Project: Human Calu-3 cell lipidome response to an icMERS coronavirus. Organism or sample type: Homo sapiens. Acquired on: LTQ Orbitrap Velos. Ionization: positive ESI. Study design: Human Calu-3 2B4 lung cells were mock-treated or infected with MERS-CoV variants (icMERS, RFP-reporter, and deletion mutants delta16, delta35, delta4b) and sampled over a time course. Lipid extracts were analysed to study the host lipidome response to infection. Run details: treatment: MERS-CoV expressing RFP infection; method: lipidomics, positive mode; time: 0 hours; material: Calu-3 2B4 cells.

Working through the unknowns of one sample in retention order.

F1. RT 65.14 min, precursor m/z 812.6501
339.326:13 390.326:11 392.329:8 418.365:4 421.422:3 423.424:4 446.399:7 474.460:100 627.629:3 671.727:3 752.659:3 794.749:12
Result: Ion formula C47H91NO7P+; adduct and structure open. A better scan would help confirm this.

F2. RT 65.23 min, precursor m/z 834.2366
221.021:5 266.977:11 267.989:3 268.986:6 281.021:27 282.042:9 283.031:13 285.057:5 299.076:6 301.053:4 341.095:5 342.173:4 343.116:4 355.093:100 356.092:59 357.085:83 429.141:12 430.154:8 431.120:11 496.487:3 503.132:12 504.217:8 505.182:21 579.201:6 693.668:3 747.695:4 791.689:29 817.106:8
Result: Reads as siloxane background ion. A better scan would help confirm this.

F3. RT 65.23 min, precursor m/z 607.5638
95.085:48[C7H11+] 96.089:2 97.101:24[C7H13+] 109.101:35[C8H13+] 110.104:2 111.117:14[C8H15+] 123.117:21[C9H15+] 125.133:3[C9H17+] 137.133:11[C10H17+] 151.148:4[C11H19+] 165.164:2[C12H21+] 179.179:1 193.196:1 249.258:5[C18H33+] 267.268:17[C18H35O+] 268.271:2 495.266:2 607.566:100[C39H75O4+ precursor]
Result: Ion formula C39H75O4+; adduct and structure open. Likely class: Glycerolipids.

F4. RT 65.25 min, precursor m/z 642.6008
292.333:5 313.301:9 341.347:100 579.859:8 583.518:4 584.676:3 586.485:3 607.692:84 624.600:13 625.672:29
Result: Ion formula probably C39H80NO5+. A better scan would help confirm this.

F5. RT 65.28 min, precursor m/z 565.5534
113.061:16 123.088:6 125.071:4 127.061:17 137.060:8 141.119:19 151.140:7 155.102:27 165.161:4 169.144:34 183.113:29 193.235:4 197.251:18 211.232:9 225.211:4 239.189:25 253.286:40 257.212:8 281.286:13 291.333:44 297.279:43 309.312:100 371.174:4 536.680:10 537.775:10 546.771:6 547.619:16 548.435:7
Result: Ion formula probably C37H73O3+. This ion alone may not settle the call. Much of the strong signal is not assigned to this ion.

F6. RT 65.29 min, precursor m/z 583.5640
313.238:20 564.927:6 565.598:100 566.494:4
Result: Ion formula probably C37H75O4+. A better scan would help confirm this.

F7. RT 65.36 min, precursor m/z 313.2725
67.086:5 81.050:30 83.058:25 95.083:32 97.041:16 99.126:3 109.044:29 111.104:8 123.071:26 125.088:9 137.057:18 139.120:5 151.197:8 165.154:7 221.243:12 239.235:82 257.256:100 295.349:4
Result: Ion formula probably C19H37O3+. A better scan would help confirm this. Much of the strong signal is not assigned to this ion.

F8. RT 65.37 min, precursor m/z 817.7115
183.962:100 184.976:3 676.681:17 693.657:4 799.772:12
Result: Ion formula probably C47H98N2O6P+. A better scan would help confirm this. Much of the strong signal is not assigned to this ion.

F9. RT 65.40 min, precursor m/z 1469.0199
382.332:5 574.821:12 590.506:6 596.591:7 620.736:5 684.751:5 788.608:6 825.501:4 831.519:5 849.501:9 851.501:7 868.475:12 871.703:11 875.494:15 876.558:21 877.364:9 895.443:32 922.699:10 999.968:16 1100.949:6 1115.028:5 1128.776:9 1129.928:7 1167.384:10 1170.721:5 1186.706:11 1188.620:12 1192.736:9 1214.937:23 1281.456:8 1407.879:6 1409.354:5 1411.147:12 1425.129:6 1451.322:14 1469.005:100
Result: Ion formula probably C81H148NO17P2+. A better scan would help confirm this. Much of the strong signal is not assigned to this ion.

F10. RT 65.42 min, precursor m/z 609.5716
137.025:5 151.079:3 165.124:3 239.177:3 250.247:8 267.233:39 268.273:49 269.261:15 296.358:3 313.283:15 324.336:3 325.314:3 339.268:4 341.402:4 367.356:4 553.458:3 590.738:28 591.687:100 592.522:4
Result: Ion formula probably C39H75O4+. What was isolated is the M+2 isotope of that ion.

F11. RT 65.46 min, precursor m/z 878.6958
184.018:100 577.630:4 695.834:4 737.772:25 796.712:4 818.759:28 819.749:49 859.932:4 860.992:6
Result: Ion formula probably C52H97NO7P+. A better scan would help confirm this. Much of the strong signal is not assigned to this ion.

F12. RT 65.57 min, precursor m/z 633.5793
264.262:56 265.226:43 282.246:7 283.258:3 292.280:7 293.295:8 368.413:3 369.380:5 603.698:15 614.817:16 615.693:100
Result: Ion formula probably C41H77O4+. A better scan would help confirm this. Much of the strong signal is not assigned to this ion.

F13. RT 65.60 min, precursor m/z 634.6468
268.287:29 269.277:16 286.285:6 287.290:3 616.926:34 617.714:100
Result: Ion formula C42H84NO2+; adduct and structure open. A better scan would help confirm this. Much of the strong signal is not assigned to this ion.

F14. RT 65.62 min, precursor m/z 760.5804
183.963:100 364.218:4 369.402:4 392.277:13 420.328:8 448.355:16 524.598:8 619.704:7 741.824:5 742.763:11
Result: Ion formula C42H83NO8P+; adduct and structure open. A better scan would help confirm this.

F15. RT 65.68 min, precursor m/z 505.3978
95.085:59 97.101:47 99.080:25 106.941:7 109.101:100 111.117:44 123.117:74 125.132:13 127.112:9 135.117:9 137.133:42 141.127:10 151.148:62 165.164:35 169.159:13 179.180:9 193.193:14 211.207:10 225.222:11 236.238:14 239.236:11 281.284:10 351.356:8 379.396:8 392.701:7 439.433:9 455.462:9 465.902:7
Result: Tentative formulas, best first: C30H53N2O4+, score 0.79. The first would be C30H52N2O4 as [M+H]+. Assuming C30H53N2O4+: assigned ions: 281.284 C19H37O+, 239.236 C16H31O+, 236.238 C16H30N+, 225.222 C15H29O+, 179.180 C13H23+, 169.159 C11H21O+, 165.164 C12H21+, 151.148 C11H19+, 141.127 C9H17O+, 137.133 C10H17+, 135.117 C10H15+, 127.112 C8H15O+, 125.132 C9H17+, 123.117 C9H15+, 111.117 C8H15+, 109.101 C8H13+, 99.080 C6H11O+, 97.101 C7H13+, 95.085 C7H11+.
